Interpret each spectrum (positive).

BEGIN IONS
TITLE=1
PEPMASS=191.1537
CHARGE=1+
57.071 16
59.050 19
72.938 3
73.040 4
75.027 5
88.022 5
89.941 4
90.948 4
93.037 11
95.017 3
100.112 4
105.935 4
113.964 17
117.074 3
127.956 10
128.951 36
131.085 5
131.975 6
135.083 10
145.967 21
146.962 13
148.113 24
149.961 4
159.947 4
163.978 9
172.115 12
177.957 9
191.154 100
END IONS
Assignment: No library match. Formula: undetermined. Low-mass fragments fit 148.113 C10H14N+, 100.112 C6H14N+. RT 9.1 min. Energy setting: 30.

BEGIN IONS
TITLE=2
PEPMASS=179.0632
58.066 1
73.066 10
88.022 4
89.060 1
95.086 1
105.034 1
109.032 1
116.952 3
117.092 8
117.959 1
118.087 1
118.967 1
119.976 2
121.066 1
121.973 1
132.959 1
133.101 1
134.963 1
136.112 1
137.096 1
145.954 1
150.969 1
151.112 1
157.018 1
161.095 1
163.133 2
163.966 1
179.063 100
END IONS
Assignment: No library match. Formula: undetermined. Low-mass fragments fit 118.087 C5H12NO2+, 117.092 C6H13O2+. RT 9.1 min. Energy setting: 30.

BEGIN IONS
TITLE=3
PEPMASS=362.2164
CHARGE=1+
97.065 48 C6H9O+
101.060 43 C5H9O2+
109.032 32
115.076 100 C6H11O2+
136.062 35
139.076 25 C8H11O2+
153.092 31 C9H13O2+
169.087 26 C9H13O3+
182.847 23
END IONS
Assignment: Tentative composition C17H32NO7+. A better scan would help confirm this. Estimated probability 0.86. RT 9.1 min. Energy setting: 30.
Possible structures for C17H28O7 [M+NH4]+ (probability): [6-oxo-6-(2-prop-2-enoyloxyethoxy)hexyl] 6-hydroxyhexanoate, C=CC(=O)OCCOC(=O)CCCCCOC(=O)CCCCCO, p=0.38; not listed, p=0.62

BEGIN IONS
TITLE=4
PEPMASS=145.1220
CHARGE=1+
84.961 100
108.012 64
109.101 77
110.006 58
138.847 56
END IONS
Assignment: C8H17O2+; most likely C8H16O2 as [M+H]+. No structure assigned. RT 9.1 min. Energy setting: 30.

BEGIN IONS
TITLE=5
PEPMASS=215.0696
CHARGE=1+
109.101 4
121.029 100 C7H5O2+
122.031 6
141.001 30
158.027 18
215.070 91 C13H11O3+ precursor
END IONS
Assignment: C13H11O3+; most likely C13H10O3 as [M+H]+. No structure assigned. Estimated probability 0.80. RT 9.1 min. Energy setting: 30.
Possible structures for C13H10O3 [M+H]+ (probability): Phenyl salicylate, O=C(Oc1ccccc1)c1ccccc1O, p=0.35; 4,4'-Dihydroxybenzophenone, O=C(c1ccc(O)cc1)c1ccc(O)cc1, p=0.13; 2,2'-Dihydroxybenzophenone, O=C(c1ccccc1O)c1ccccc1O, p=0.05; 2,4'-Dihydroxybenzophenone, O=C(c1ccc(O)cc1)c1ccccc1O, p=0.05; not listed, p=0.42

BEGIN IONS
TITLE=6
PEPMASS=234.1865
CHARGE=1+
58.066 28 C3H8N+
69.071 34 C5H9+
86.097 48 C5H12N+
104.071 30
109.101 90 C8H13+
111.044 24
153.092 19
171.103 39
179.106 26
190.123 34 C12H16NO+
199.096 19
209.037 15
217.106 37
234.187 100 C15H24NO+ precursor
END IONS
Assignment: Tentative composition C15H24NO+. Estimated probability 0.86. RT 9.1 min. Energy setting: 30.

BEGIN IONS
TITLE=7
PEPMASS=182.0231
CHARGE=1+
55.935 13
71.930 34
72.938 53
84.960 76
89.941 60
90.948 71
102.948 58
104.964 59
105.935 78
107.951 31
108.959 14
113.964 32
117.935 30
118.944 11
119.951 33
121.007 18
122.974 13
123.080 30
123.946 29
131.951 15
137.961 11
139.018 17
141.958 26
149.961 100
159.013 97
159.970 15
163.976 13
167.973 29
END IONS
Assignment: Likely inorganic or metal-containing ion. Estimated probability 0.80. RT 9.1 min. Energy setting: 30.

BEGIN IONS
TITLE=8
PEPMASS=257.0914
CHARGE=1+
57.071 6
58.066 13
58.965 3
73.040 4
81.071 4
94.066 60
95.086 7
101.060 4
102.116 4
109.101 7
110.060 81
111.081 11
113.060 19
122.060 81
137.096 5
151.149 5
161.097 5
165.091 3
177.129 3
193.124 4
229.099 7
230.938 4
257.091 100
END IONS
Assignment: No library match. Formula: undetermined. Low-mass fragments fit 137.096 C9H13O+, 113.060 C6H9O2+, 111.081 C7H11O+, 110.060 C6H8NO+, 109.101 C8H13+, 95.086 C7H11+, 94.066 C6H8N+, 73.040 C2H5N2O+. RT 9.1 min. Energy setting: 30.

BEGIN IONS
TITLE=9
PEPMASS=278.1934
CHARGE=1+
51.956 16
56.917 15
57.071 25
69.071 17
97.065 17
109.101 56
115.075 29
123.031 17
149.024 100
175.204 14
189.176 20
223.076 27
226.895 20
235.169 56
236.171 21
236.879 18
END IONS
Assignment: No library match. Formula: undetermined. Low-mass fragments fit 109.101 C8H13+. RT 9.1 min. Energy setting: 30.

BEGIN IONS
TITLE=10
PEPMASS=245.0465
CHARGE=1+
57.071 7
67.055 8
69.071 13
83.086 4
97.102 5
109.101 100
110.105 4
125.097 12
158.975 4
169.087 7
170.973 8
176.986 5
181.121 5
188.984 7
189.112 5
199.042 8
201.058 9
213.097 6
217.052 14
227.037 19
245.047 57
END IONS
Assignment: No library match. Ranked ion formulas (unconfirmed): C10H13O5S+ (score 0.53, explains 45%). Top candidate: [M+H]+ of C10H12O5S. Assuming C10H13O5S+: fragments: 227.037 C10H11O4S+, 201.058 C9H13O3S+, 199.042 C9H11O3S+, 176.986 C5H5O5S+, 169.087 C9H13O3+, 158.975 C5H3O4S+, 125.097 C8H13O+, 109.101 C8H13+, 97.102 C7H13+, 83.086 C6H11+, 69.071 C5H9+, 67.055 C5H7+, 57.071 C4H9+. Losses from the precursor: H2O to 227.037, CO to 217.052. RT 9.1 min. Energy setting: 30.

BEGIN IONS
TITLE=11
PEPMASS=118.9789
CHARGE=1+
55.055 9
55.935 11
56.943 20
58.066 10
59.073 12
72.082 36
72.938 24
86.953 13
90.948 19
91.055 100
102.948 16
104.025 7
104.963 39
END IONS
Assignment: Likely inorganic or metal-containing ion. A better scan would help confirm this. Estimated probability 0.78. RT 9.1 min. Energy setting: 30.

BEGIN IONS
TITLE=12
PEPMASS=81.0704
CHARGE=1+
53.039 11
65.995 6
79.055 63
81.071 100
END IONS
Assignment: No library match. Formula: undetermined. Losses from the precursor: C2H4 to 53.039. Low-mass fragments fit 79.055 C6H7+. RT 9.2 min. Energy setting: 30.

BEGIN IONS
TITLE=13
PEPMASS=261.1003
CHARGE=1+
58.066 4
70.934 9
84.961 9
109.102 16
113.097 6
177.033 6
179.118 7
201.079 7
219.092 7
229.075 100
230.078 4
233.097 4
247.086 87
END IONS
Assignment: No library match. Formula: undetermined. Losses from the precursor: CH4O to 229.075. Low-mass fragments fit 113.097 C7H13O+, 109.102 C8H13+. RT 9.2 min. Energy setting: 30.

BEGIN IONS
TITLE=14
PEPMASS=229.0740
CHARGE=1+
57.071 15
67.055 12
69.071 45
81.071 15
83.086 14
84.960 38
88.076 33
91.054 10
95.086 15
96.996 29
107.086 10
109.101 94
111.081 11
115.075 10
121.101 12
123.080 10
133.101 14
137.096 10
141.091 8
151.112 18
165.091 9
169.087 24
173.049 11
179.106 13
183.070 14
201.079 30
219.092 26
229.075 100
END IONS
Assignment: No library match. Formula: undetermined. Losses from the precursor: CO to 201.079, CH2O2 to 183.070. Low-mass fragments fit 141.091 C8H13O2+, 137.096 C9H13O+, 123.080 C8H11O+, 121.101 C9H13+, 115.075 C6H11O2+, 111.081 C7H11O+, 109.101 C8H13+, 107.086 C8H11+, 95.086 C7H11+, 91.054 C7H7+, 88.076 C4H10NO+, 83.086 C6H11+. RT 9.2 min. Energy setting: 30.

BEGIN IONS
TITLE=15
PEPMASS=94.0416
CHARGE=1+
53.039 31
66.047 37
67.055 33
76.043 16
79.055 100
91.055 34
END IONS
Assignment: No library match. Formula: undetermined. Losses from the precursor: CO to 66.047. RT 9.2 min. Energy setting: 30.

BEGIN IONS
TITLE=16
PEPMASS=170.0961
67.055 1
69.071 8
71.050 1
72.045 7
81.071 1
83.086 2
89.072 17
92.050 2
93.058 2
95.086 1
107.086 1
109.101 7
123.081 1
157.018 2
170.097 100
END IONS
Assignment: Ion formula C12H12N+; adduct and structure open. RT 9.2 min. Energy setting: 30.

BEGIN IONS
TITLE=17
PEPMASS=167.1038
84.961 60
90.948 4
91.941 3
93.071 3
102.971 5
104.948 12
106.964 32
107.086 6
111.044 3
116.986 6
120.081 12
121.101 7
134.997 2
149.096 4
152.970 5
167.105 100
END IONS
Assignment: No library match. Formula: undetermined. RT 9.2 min. Energy setting: 30.

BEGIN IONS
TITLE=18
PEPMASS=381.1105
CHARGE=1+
50.967 8
57.071 37
58.066 7 C3H8N+
60.916 9
71.086 26 C5H11+
72.089 8
75.027 26 C3H7S+
77.006 19 C2H5OS+
84.937 8
85.102 31 C6H13+
91.054 14 C7H7+
93.038 12 C3H9OS+
99.063 8
114.038 10 C5H8NS+
117.074 33 C6H13S+
128.053 15 C6H10NS+
160.043 100 C6H10NO2S+
174.059 38 C7H12NO2S+
189.070 60 C7H13N2O2S+
199.056 9
217.063 74
218.050 13 C8H12NO4S+
245.059 49
263.069 67
307.112 13 C15H19N2O3S+
309.128 11 C15H21N2O3S+
336.826 10
354.837 22
END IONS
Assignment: [M+H]+ of C17H20N2O6S; a weak lead is CC1(C)SC(C(NC(=O)Cc2ccccc2)C(=O)O)N(C=O)C1C(=O)O or something close to it. Estimated probability 0.51. RT 9.2 min. Energy setting: 30.
Possible structures for C17H20N2O6S [M+H]+ (probability): CC1(C)SC(C(NC(=O)Cc2ccccc2)C(=O)O)N(C=O)C1C(=O)O, p=0.43; not listed, p=0.57

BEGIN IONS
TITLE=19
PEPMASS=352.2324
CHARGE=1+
61.932 9
67.087 7
97.065 15 C6H9O+
112.112 59 C7H14N+
113.060 13 C6H9O2+
122.864 8
158.118 100 C8H16NO2+
159.122 25
305.186 52
306.190 21
END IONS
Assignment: Tentative composition C16H34NO7+. A better scan would help confirm this. Estimated probability 0.77. RT 9.2 min. Energy setting: 30.

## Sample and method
Sample origin: Homo sapiens
Mass spectrometer: Agilent 6545 QTOF
Preparation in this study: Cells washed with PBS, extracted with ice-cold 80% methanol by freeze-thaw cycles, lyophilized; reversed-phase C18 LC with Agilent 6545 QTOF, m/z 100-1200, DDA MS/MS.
Sample: strain: MDA-MB-231; extract: 80% methanol; genotype: control (empty vector); material: breast cancer cells; chromatography: Reversed phase; Agilent InfityLab Poroshell 120 SB-C18 (100 x 2.1mm, 2.7um)
Data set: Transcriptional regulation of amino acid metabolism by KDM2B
